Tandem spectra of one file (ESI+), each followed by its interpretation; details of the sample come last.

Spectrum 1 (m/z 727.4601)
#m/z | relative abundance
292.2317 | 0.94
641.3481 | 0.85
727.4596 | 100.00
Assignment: Ion formula probably C37H68NaO12+. Another ion of the same compound would help confirm this. RT 8.3 min.

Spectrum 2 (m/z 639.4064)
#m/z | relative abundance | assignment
127.0354 | 1.41 | C4H8NaO3+
171.0620 | 1.25 | C6H12NaO4+
199.0918 | 1.48 | C8H16NaO4+
553.2926 | 2.19 | C27H46NaO10+ (loss of C6H14)
639.4070 | 100.00 | C33H60NaO10+ precursor
Assignment: Ion formula probably C33H60NaO10+. A better scan would help confirm this. RT 8.3 min.
Ranked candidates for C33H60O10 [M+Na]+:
  28% Nonoxynol-9, CCCCCCCCCc1ccc(OCCOCCOCCOCCOCCOCCOCCOCCOCCO)cc1
  72% not listed

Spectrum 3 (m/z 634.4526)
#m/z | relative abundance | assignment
121.0632 | 30.98 | C8H9O+
133.0848 | 68.16 | C6H13O3+
135.1178 | 5.66 | C10H15+
147.0794 | 24.02 | C10H11O+
163.1117 | 6.28 | C11H15O+
165.0906 | 30.25 | C10H13O2+
175.0939 | 7.80 | 
177.1107 | 29.25 | C8H17O4+
191.1069 | 12.94 | C12H15O2+
193.1178 | 6.04 | 
207.1348 | 6.52 | 
209.1155 | 9.84 | C12H17O3+
221.1396 | 12.61 | C10H21O5+
247.2042 | 84.96 | C17H27O+
248.2087 | 14.22 | 
255.1597 | 5.85 | C14H23O4+
265.1588 | 6.57 | C19H21O+
273.2189 | 9.38 | C19H29O+
289.2461 | 6.09 | 
291.2315 | 100.00 | C19H31O2+
292.2358 | 19.74 | 
335.2559 | 14.17 | C21H35O3+
403.2388 | 5.95 | 
491.2821 | 11.37 | C24H43O10+
492.2868 | 6.71 | 
617.4186 | 22.55 | C33H61O10+ (loss of NH3)
618.4231 | 11.32 | C32H60NO10+ (loss of CH4)
634.4485 | 11.99 | C33H64NO10+ precursor
Assignment: [M+NH4]+ of C33H60O10; best candidate, uncertain: Nonoxynol-9, CCCCCCCCCc1ccc(OCCOCCOCCOCCOCCOCCOCCOCCOCCO)cc1. Likely class: Phenol ethers. RT 8.3 min.
Ranked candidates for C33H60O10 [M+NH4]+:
  53% Nonoxynol-9, CCCCCCCCCc1ccc(OCCOCCOCCOCCOCCOCCOCCOCCOCCO)cc1
  7% CCC(C)CCC(CC)c1ccc(OCCOCCOCCOCCOCCOCCOCCOCCOCCO)cc1
  6% CCC(C)CC(C)(CC)c1ccc(OCCOCCOCCOCCOCCOCCOCCOCCOCCO)cc1
  5% CCCCCCC(C)(C)c1ccc(OCCOCCOCCOCCOCCOCCOCCOCCOCCO)cc1
  29% not listed

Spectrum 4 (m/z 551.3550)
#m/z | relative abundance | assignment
115.9663 | 1.29 | 
127.0381 | 1.88 | 
186.0849 | 1.42 | 
199.0899 | 1.49 | 
287.1443 | 1.42 | 
425.2123 | 1.53 | C20H34NaO8+
465.2462 | 2.31 | C23H38NaO8+ (loss of C6H14)
551.3553 | 100.00 | C29H52NaO8+ precursor
Assignment: Likely formula C29H52O8 ([M+Na]+, ion C29H52NaO8+). A better scan would help confirm this. RT 8.3 min.
Ranked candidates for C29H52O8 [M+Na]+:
  44% CCCCCCC(C)(C)c1ccc(OCCOCCOCCOCCOCCOCCOCCO)cc1
  3% CCC(C)(C)CC(C)(C)c1ccc(OCCOCCOCCOCCOCCOCCOCCO)cc1 (in silico)
  53% not listed

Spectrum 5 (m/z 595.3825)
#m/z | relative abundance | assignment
155.0660 | 0.90 | C6H12NaO3+
171.0605 | 0.60 | 
215.0821 | 0.59 | 
243.1236 | 0.75 | C12H19O5+
271.1534 | 0.61 | 
287.1479 | 0.52 | 
469.2447 | 0.54 | C22H38NaO9+
470.2534 | 0.63 | 
509.2746 | 1.50 | C25H42NaO9+ (loss of C6H14)
510.2832 | 0.52 | 
595.3826 | 100.00 | C31H56NaO9+ precursor
Assignment: Likely formula C31H56O9 ([M+Na]+, ion C31H56NaO9+). A better scan would help confirm this. RT 8.3 min.
Ranked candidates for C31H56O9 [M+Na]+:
  37% CCCCCCCCCc1ccc(OCCOCCOCCOCCOCCOCCOCCOCCO)cc1
  63% not listed

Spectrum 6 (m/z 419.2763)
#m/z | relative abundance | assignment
171.0611 | 2.76 | C6H12NaO4+
293.1339 | 5.37 | C14H22NaO5+
297.2780 | 24.89 | C19H37O2+
298.2804 | 19.31 | 
299.2812 | 4.34 | 
333.1632 | 3.23 | C17H26NaO5+ (loss of C6H14)
335.1922 | 1.90 | 
417.3700 | 3.71 | 
419.2759 | 100.00 | C23H40NaO5+ precursor
Assignment: Ion formula probably C23H40NaO5+. Another ion of the same compound would help confirm this. RT 8.4 min.

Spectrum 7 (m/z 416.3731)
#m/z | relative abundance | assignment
165.0891 | 3.44 | 
297.2783 | 100.00 | C19H37O2+
298.2805 | 16.89 | 
299.2792 | 4.10 | 
416.3730 | 9.64 | C24H50NO4+ precursor
Assignment: Ion formula probably C24H50NO4+. RT 8.4 min.
Ranked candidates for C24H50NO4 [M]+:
  11% CCCCCCCCCCCCCCCCC(=O)OCC[N+](C)(CCO)CCO (in silico)
  89% not listed

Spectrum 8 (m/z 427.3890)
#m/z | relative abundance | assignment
309.2789 | 18.53 | C20H37O2+
310.2841 | 5.32 | 
324.3253 | 100.00 | C21H42NO+
325.3281 | 23.00 | 
326.3302 | 6.57 | 
385.1728 | 3.74 | 
Assignment: Tentatively carboxymethyl-dimethyl-[3-(octadecanoylamino)propyl]azanium, CCCCCCCCCCCCCCCCCC(=O)NCCC[N+](C)(C)CC(=O)[O-] or a related isomer (C25H50N2O3, [M+H]+). RT 8.5 min.
Ranked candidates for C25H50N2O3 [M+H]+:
  68% carboxymethyl-dimethyl-[3-(octadecanoylamino)propyl]azanium, CCCCCCCCCCCCCCCCCC(=O)NCCC[N+](C)(C)CC(=O)[O-]
  6% CC(C)CCCCCCCCCCCCCCC(=O)NCCC[N+](C)(C)CC(=O)[O-]
  26% not listed

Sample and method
Source given for the study: Homo sapiens
Instrument: maXis
Preparation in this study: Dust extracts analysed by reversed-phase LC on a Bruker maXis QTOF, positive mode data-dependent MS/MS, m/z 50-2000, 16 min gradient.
Health: no asthma
Material: child mattress dust
Title: Mattress Dust
Keywords: asthma
MassIVE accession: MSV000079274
